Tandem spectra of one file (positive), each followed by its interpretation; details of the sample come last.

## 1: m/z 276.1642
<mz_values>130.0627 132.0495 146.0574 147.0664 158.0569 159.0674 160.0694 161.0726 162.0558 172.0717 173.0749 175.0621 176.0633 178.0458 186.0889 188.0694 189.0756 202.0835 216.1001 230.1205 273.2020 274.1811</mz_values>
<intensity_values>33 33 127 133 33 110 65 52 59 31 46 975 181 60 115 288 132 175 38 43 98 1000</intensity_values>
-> Reads as calcium adduct ion (CaC15H26NO+). This scan alone may not settle the call. Eluted at 4.3 min.

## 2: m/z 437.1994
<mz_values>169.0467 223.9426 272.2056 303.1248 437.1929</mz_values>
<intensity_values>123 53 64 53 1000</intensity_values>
<label>"C6H10NaO4+" "" "" "C17H19O5+ (C7H11NaO lost)" "C24H30NaO6+ (precursor)"</label>
-> Tentative composition C24H30NaO6+. This ion alone may not settle the call. Eluted at 4.4 min.

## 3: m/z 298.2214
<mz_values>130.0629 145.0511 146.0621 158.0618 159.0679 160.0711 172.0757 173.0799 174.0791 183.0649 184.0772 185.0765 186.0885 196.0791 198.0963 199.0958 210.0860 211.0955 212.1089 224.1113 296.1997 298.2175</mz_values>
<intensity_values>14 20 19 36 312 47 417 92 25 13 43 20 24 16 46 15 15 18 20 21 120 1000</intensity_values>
<label>"" "" "" "C10H8NO+ (C10H20 lost)" "" "" "C11H10NO+ (C9H18 lost)" "" "" "" "C12H10NO+ (C8H18 lost)" "" "" "" "" "" "" "" "C14H14NO+ (C6H14 lost)" "" "" "C20H28NO+ (precursor)"</label>
-> [M+H]+ of C20H27NO; a weak lead is CCCCCCCCC=CCc1cc(=O)c2ccccc2[nH]1 or something close to it. Eluted at 4.6 min.
Ranked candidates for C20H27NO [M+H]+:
  0.51 CCCCCCCCC=CCc1cc(=O)c2ccccc2[nH]1
  0.06 2-[(E)-dec-1-enyl]-1-methylquinolin-4-one, CCCCCCCCC=Cc1cc(=O)c2ccccc2n1C
  0.04 2-octyl-1-prop-1-enylquinolin-4-one, CC=Cn1c(CCCCCCCC)cc(=O)c2ccccc21
  0.39 something else

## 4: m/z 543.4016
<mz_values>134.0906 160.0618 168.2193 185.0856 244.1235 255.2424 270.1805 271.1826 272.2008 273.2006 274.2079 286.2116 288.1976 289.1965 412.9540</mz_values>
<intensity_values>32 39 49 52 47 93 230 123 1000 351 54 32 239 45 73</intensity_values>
<label>"" "" "" "" "" "C15H31N2O+" "" "C17H23N2O+" "C18H26NO+" "" "" "" "C18H26NO2+" "C22H25+" ""</label>
-> Tentative composition C36H51N2O2+. Eluted at 4.6 min.

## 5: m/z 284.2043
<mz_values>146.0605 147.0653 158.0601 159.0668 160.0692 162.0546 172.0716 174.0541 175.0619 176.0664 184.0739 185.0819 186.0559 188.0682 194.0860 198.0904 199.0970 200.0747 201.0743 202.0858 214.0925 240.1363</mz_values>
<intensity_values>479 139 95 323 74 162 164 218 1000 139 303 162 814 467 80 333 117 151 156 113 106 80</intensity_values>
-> Reads as calcium adduct ion (CaC13H30N3O+). Eluted at 4.6 min.

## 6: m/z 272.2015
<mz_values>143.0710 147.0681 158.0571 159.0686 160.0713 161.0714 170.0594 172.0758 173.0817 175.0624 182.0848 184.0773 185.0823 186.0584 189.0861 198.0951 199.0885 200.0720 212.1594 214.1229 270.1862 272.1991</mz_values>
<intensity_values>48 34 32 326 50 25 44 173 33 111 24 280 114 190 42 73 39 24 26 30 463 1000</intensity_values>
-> Ion C18H26NO+, likely [M+H]+ of C18H25NO; structure open. Eluted at 4.6 min.

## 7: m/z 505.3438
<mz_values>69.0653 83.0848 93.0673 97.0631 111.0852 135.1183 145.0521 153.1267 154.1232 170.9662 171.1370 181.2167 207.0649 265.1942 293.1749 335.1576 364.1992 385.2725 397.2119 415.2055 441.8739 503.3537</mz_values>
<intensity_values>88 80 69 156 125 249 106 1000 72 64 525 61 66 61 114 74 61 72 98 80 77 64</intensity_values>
<label>"" "C6H11+" "" "C6H9O+" "" "C10H15+" "" "C10H17O+" "" "" "C10H19O2+" "" "C11H11O4+" "C20H25+" "" "" "" "C25H37O3+ (CH12O6 lost)" "" "" "" ""</label>
-> [M+H]+ of C26H48O9; a weak lead is Rha-C10-C10, CCCCCCCC(CC(=O)O)OC(=O)CC(CCCCCCC)OC1OC(C)C(O)C(O)C1O or something close to it. This scan alone may not settle the call. Eluted at 4.8 min.

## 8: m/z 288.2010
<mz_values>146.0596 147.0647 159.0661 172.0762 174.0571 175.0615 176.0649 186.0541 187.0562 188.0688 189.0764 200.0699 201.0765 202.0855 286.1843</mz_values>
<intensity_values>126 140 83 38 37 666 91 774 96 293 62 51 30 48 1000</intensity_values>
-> Reads as calcium adduct ion (CaC17H30N+). Eluted at 4.8 min.

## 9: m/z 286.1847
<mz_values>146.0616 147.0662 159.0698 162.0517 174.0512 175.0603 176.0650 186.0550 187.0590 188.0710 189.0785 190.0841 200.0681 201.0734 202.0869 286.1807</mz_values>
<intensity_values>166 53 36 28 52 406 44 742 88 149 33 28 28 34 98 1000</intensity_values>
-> Reads as calcium adduct ion (CaC15H29NNa+). Eluted at 5.1 min.

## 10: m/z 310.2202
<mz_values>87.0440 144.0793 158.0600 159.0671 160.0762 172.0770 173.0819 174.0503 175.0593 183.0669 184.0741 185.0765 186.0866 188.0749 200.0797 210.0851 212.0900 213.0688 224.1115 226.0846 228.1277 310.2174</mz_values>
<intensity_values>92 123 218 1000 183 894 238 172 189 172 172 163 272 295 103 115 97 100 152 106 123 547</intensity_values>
<label>"" "C10H10N+ (C11H18O lost)" "C10H8NO+ (C11H20 lost)" "" "C10H10NO+ (C11H18 lost)" "C11H10NO+ (C10H18 lost)" "" "" "" "" "C12H10NO+ (C9H18 lost)" "" "" "" "" "" "" "" "" "" "" "C21H28NO+ (precursor)"</label>
-> Tentative composition C21H28NO+. This scan alone may not settle the call. Eluted at 5.1 min.

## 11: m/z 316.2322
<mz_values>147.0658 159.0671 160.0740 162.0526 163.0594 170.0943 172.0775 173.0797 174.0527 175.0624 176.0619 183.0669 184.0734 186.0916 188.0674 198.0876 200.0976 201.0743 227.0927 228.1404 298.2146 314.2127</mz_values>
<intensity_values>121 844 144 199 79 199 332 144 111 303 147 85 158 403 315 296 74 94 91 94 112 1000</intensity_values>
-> Ion C20H30NO2+, likely [M+H]+ of C20H29NO2; structure open. Eluted at 5.2 min.

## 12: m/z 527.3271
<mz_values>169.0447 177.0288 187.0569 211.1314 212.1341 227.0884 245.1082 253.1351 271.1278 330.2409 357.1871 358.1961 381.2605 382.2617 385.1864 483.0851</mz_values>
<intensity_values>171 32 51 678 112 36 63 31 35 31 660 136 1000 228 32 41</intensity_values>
<label>"" "" "C6H12NaO5+" "" "" "" "" "" "" "" "" "" "C20H38NaO5+ (C6H10O4 lost)" "" "" ""</label>
-> Likely Rha-C10-C10, CCCCCCCC(CC(=O)O)OC(=O)CC(CCCCCCC)OC1OC(C)C(O)C(O)C1O or a close isomer (C26H48O9, [M+Na]+). Eluted at 5.3 min.
Ranked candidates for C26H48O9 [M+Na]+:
  0.79 Rha-C10-C10, CCCCCCCC(CC(=O)O)OC(=O)CC(CCCCCCC)OC1OC(C)C(O)C(O)C1O
  0.21 something else

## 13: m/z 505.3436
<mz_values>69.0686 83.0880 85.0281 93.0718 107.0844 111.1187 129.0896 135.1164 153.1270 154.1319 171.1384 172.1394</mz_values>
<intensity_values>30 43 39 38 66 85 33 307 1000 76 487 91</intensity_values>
<label>"" "" "" "" "C8H11+" "C8H15+" "" "C10H15+" "C10H17O+" "" "C10H19O2+" ""</label>
-> Likely Rha-C10-C10, CCCCCCCC(CC(=O)O)OC(=O)CC(CCCCCCC)OC1OC(C)C(O)C(O)C1O or a close isomer (C26H48O9, [M+H]+). Eluted at 5.3 min.
Ranked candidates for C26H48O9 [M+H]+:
  0.79 Rha-C10-C10, CCCCCCCC(CC(=O)O)OC(=O)CC(CCCCCCC)OC1OC(C)C(O)C(O)C1O
  0.21 something else

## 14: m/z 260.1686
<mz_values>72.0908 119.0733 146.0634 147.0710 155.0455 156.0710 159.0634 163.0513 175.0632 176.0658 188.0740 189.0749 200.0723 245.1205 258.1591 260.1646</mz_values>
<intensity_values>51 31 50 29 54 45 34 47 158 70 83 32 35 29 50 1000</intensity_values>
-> Reads as calcium adduct ion (CaC15H26N+). This scan alone may not settle the call. Eluted at 5.3 min.

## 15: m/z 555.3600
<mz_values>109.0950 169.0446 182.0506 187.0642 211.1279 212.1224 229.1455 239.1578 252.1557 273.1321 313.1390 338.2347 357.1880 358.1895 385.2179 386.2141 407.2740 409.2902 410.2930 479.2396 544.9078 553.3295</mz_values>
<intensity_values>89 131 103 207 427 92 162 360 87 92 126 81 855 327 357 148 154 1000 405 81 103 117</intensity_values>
<label>"" "" "" "" "" "" "C12H21O4+" "" "" "" "" "" "" "" "" "" "C22H40NaO5+ (C6H12O4 lost)" "C22H42NaO5+ (C6H10O4 lost)" "" "" "" ""</label>
-> [M+Na]+ of C28H52O9; a weak lead is CCCCCCCCCC(CC(=O)O)OC(=O)CC(CCCCCCC)OC1OC(C)C(O)C(O)C1O or something close to it. Eluted at 5.7 min.
Ranked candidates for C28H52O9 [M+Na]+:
  0.41 CCCCCCCCCC(CC(=O)O)OC(=O)CC(CCCCCCC)OC1OC(C)C(O)C(O)C1O
  0.14 CCCCCCCCCC(CC(=O)OC(CCCCCCC)CC(=O)O)OC1OC(C)C(O)C(O)C1O
  0.45 something else

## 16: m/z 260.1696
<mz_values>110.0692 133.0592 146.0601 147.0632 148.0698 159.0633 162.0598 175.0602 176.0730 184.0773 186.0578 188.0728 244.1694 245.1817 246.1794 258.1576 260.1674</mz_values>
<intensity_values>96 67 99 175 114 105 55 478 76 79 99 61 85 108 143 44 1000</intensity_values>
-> Reads as calcium adduct ion (CaC15H26N+). This scan alone may not settle the call. Eluted at 5.7 min.

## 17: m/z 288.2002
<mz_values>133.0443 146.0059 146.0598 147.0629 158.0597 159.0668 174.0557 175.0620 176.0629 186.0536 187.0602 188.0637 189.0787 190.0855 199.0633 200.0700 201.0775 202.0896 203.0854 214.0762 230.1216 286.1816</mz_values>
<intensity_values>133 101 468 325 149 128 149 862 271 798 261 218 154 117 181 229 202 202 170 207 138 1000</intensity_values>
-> Reads as magnesium adduct ion (MgC14H29N2ONa+). Eluted at 6.1 min.

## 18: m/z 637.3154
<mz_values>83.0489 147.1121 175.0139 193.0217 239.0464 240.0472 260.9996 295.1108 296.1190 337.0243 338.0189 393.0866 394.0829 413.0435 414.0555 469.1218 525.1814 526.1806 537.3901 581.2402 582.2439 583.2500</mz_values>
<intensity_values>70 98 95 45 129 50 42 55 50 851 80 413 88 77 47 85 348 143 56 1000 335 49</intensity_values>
<label>"C5H7O+" "" "C6H8O4P+" "" "" "" "" "" "" "" "" "C15H23O8P2+" "" "" "" "C21H27O8P2+ (C12H24 lost)" "C25H35O8P2+ (C8H16 lost)" "" "" "C29H43O8P2+ (C4H8 lost)" "" ""</label>
-> Tentative composition C33H51O8P2+. Eluted at 6.2 min.
Ranked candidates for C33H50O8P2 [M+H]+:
  0.47 CC(C)(C)c1ccc(OP2(=O)OCC3(CO2)COP(=O)(Oc2ccc(C(C)(C)C)cc2C(C)(C)C)OC3)c(C(C)(C)C)c1
  0.53 something else

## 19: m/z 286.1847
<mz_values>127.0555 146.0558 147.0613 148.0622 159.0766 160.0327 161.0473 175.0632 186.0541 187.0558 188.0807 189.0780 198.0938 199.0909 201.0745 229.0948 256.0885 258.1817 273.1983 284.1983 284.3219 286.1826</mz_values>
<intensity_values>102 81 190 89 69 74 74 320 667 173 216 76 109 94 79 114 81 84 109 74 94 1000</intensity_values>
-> Reads as calcium adduct ion (CaC17H28N+). This scan alone may not settle the call. Eluted at 6.3 min.

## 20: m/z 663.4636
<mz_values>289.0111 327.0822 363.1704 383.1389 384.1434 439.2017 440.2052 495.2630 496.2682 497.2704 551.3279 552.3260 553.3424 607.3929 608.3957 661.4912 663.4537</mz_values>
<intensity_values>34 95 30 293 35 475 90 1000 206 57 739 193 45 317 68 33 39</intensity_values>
<label>"" "" "" "C22H24O4P+" "" "C26H32O4P+" "" "C30H40O4P+ (C12H24 lost)" "" "" "C34H48O4P+ (C8H16 lost)" "" "C34H50O4P+ (C8H14 lost)" "C38H56O4P+ (C4H8 lost)" "" "" "C42H64O4P+ (precursor)"</label>
-> [M+H]+ of C42H63O4P, probably Tris(2,4-di-tert-butylphenyl)phosphate, CC(C)(C)c1ccc(OP(=O)(Oc2ccc(C(C)(C)C)cc2C(C)(C)C)Oc2ccc(C(C)(C)C)cc2C(C)(C)C)c(C(C)(C)C)c1. Likely class: Organic phosphoric acids and derivatives. Eluted at 6.5 min.
Ranked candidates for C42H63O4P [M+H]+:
  0.83 Tris(2,4-di-tert-butylphenyl)phosphate, CC(C)(C)c1ccc(OP(=O)(Oc2ccc(C(C)(C)C)cc2C(C)(C)C)Oc2ccc(C(C)(C)C)cc2C(C)(C)C)c(C(C)(C)C)c1
  0.17 something else

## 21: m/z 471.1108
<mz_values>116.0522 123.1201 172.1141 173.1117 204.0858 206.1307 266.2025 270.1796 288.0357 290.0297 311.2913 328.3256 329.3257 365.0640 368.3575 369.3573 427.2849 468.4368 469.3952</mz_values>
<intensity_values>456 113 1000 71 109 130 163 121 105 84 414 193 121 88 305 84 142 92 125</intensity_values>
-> Tentative composition C26H16N4NaO4+. This ion alone may not settle the call. Much of the strong signal is not assigned to this ion. Eluted at 6.7 min.

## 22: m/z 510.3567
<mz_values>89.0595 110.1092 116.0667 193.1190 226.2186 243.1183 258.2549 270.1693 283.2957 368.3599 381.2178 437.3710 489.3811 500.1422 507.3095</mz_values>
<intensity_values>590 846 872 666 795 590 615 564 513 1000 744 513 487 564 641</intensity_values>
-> Tentative composition C25H53NO7P+. Eluted at 6.9 min.

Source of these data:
Organism: Pseudomonas aeruginosa
Acquired on: microTOF LC
Genotype: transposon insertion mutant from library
Extract: ethyl acetate/methanol
Strain: PA14
Project: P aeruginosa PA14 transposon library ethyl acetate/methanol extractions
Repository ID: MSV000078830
